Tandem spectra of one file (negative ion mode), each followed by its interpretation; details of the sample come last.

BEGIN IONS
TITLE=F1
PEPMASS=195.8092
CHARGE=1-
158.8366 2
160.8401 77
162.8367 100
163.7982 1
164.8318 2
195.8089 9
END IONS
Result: Reads as inorganic or metal-containing ion. Estimated probability 0.80. Retention 136 s. Collision energy 13.2.

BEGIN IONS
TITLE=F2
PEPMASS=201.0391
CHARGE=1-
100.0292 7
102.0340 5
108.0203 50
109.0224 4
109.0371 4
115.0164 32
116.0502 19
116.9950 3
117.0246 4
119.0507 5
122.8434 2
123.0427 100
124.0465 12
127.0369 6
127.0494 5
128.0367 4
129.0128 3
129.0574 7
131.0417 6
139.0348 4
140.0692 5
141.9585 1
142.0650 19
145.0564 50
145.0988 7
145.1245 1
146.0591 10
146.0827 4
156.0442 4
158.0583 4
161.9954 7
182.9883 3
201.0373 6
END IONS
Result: Best ion formula, uncertain: C8H9O6-. Some main peaks are unassigned, so the spectrum may be mixed. Retention 80 s. Collision energy 14.

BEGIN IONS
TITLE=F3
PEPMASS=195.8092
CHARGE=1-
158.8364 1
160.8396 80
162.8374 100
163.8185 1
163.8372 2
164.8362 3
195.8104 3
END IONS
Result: Reads as inorganic or metal-containing ion. Estimated probability 0.80. Retention 194 s. Collision energy 13.2.

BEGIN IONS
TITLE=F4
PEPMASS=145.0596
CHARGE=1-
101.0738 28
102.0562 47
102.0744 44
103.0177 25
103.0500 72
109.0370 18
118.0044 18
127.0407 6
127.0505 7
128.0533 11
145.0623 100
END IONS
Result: Mass differences fit C2H2O to 103.0500. Low-mass fragments fit 103.0500 C3H7N2O2-. Formula: undetermined. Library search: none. Retention 80 s. Collision energy 9.

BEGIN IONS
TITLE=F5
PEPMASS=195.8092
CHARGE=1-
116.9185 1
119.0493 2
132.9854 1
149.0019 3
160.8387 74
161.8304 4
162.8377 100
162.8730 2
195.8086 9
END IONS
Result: Reads as inorganic or metal-containing ion. This scan alone may not settle the call. Estimated probability 0.77. Retention 170 s. Collision energy 13.2.

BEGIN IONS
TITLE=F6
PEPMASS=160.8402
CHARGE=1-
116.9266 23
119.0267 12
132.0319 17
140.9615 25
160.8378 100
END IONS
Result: Reads as inorganic or metal-containing ion. This scan alone may not settle the call. Estimated probability 0.71. Retention 227 s. Collision energy 10.4.

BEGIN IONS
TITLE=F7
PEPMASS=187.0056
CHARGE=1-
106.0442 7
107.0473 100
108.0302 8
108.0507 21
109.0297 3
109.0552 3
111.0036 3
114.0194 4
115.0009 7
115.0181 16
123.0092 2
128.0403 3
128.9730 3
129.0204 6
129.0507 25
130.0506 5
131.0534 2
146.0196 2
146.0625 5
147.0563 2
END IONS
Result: Ion formula C7H7O4S-; adduct and structure open. This scan alone may not settle the call. Some main peaks are unassigned, so the spectrum may be mixed. Retention 74 s. Collision energy 12.5.

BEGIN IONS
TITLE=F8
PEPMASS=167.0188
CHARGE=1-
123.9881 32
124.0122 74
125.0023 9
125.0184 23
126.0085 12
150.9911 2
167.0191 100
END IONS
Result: Mass differences fit HNCO to 124.0122. Best ion formula, uncertain: C5H3N4O3-. This scan alone may not settle the call. Retention 67 s. Collision energy 10.9.

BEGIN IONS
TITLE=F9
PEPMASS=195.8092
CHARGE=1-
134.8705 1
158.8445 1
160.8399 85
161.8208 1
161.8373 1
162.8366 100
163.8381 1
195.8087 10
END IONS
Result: Reads as inorganic or metal-containing ion. Estimated probability 0.80. Retention 28 s. Collision energy 13.2.

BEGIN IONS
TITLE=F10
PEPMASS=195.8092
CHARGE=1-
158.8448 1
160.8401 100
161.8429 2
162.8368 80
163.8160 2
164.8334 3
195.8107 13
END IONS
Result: Reads as inorganic or metal-containing ion. Estimated probability 0.80. Retention 5 s. Collision energy 13.2.

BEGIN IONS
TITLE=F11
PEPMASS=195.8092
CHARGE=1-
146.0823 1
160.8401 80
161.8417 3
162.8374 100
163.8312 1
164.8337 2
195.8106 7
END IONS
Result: Reads as inorganic or metal-containing ion. Estimated probability 0.80. Retention 103 s. Collision energy 13.2.

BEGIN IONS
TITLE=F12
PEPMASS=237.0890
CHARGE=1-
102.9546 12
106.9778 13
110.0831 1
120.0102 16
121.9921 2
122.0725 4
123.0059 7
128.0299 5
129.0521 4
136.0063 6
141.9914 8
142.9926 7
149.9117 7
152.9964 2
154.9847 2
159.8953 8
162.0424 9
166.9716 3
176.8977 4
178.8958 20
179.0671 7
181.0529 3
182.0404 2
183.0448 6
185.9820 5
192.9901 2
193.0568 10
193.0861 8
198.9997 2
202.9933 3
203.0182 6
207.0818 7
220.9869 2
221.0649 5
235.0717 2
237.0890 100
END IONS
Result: Best ion formula, uncertain: C8H17N2O4S-. This scan alone may not settle the call. Retention 81 s. Collision energy 16.5.

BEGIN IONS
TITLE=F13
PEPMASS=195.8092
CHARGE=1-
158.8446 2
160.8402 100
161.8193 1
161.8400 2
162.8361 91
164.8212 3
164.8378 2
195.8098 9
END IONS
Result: Reads as inorganic or metal-containing ion. Estimated probability 0.80. Retention 215 s. Collision energy 13.2.

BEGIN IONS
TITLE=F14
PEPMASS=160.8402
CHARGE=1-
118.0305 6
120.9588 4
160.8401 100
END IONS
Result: Reads as inorganic or metal-containing ion. This scan alone may not settle the call. Estimated probability 0.78. Retention 28 s. Collision energy 10.4.

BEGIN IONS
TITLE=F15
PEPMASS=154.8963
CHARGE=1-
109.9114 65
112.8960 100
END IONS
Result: Reads as inorganic or metal-containing ion. This scan alone may not settle the call. Estimated probability 0.77. Retention 64 s. Collision energy 10.

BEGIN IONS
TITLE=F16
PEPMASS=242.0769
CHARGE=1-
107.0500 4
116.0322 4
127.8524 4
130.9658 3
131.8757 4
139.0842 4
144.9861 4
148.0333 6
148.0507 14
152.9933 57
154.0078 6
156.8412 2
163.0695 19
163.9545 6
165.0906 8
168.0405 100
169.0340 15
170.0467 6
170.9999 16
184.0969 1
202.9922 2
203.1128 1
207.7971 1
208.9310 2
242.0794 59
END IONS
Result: Tentative formulas, best first: C9H12N3O5-, score 0.36. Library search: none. Retention 119 s. Collision energy 16.9.

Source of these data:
Organism: Homo sapiens
Instrument: Agilent 6550 QTOF
Material: follicular fluid
Method: RPLC negative mode
Sample: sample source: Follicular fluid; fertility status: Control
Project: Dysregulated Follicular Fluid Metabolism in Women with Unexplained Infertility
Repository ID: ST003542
